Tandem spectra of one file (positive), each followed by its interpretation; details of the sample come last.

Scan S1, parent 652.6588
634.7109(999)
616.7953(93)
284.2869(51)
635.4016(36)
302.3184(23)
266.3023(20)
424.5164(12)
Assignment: Tentative composition C42H86NO3+. Much of the strong signal is not assigned to this ion. RT = 1519 s

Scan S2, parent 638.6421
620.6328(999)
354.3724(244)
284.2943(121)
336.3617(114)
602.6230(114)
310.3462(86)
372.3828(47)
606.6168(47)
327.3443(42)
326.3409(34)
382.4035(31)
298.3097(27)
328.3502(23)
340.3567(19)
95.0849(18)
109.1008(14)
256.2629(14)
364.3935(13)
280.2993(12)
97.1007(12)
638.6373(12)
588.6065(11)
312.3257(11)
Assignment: Likely the lipid Cer 41:0;O2 (C41H83NO3, [M+H]+). Estimated probability 0.78. RT = 1520 s.
Assigned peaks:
- 284.2943: C18H38NO+
- 310.3462: C21H44N+
- 336.3617: C23H46N+
- 354.3724: C23H48NO+
- 372.3828: C23H50NO2+
- 602.6230: C41H80NO+ (2 H2O lost)
- 606.6168: C40H80NO2+ (CH4O lost)
- 620.6328: C41H82NO2+ (H2O lost)
- 638.6373: precursor

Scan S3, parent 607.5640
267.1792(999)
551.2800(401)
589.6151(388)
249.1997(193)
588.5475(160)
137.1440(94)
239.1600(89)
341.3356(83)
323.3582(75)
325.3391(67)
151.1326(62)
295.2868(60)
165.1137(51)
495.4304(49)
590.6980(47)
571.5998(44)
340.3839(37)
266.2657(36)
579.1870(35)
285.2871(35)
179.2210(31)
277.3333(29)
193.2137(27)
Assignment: Ion formula C39H75O4+; adduct and structure open. A better scan would help confirm this. RT = 1521 s

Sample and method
Source given for the study: soil microbial community
Instrument: LTQ Orbitrap Velos Pro
Run details: treatment: dry soil, no rewetting; time: 0 min after wet-up; method: LC-MS/MS positive mode, reversed-phase lipidomics; material: arid grassland soil
Dataset: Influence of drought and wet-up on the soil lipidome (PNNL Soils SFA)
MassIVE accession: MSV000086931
